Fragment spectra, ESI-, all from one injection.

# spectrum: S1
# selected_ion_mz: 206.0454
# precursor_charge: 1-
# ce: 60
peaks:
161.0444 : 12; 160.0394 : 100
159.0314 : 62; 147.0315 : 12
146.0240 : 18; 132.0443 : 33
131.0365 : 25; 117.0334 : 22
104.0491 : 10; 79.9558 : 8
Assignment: Best ion formula, uncertain: C10H8NO4-. Elutes at 2.8 min.

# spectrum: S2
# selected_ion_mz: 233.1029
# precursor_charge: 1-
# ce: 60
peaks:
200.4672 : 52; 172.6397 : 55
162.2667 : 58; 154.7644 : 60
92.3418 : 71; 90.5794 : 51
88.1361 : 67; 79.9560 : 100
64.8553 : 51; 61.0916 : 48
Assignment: Reads as inorganic or metal-containing ion. This scan alone may not settle the call. Estimated probability 0.78. Elutes at 2.8 min.

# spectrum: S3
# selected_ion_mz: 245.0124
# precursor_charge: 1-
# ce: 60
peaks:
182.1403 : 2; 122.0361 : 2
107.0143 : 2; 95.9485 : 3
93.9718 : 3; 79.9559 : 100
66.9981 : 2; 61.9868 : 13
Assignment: Reads as inorganic or metal-containing ion. Estimated probability 0.65. Elutes at 2.7 min.

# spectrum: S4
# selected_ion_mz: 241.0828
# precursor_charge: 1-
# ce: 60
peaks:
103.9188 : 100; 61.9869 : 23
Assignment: Reads as inorganic or metal-containing ion. Estimated probability 0.80. Elutes at 2.6 min.

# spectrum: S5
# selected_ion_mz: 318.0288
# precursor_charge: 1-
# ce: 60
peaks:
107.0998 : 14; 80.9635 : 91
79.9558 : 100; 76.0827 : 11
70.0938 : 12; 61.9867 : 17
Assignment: Reads as inorganic or metal-containing ion. This scan alone may not settle the call. Estimated probability 0.78. Elutes at 2.7 min.

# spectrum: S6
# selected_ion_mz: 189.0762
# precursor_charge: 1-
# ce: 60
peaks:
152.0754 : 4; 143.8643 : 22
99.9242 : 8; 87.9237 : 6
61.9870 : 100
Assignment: Reads as inorganic or metal-containing ion. Estimated probability 0.80. Elutes at 2.8 min.

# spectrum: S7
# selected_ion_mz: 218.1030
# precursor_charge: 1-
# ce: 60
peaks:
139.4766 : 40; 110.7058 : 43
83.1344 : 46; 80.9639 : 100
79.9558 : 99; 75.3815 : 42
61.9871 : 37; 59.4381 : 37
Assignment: Best ion formula, uncertain: C9H16NO5-. This scan alone may not settle the call. Much of the strong signal is not assigned to this ion. Elutes at 2.6 min.

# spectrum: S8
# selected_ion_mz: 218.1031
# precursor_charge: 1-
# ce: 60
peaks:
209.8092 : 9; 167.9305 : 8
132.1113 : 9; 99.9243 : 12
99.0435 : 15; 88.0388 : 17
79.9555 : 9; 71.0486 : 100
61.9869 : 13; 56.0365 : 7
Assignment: Best ion formula, uncertain: C9H16NO5-. Much of the strong signal is not assigned to this ion. Elutes at 2.8 min.

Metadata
Sample origin: Rattus norvegicus
Acquired on: Thermo Q Exactive Orbitrap
Preparation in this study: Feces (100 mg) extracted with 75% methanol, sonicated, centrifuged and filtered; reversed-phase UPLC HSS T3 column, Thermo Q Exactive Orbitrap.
Treatment: normal saline (CCl4 model control)
Material: feces
Time: 2 weeks
Health: CCl4-induced liver fibrosis
Sample: concentration: 0.90%
Project: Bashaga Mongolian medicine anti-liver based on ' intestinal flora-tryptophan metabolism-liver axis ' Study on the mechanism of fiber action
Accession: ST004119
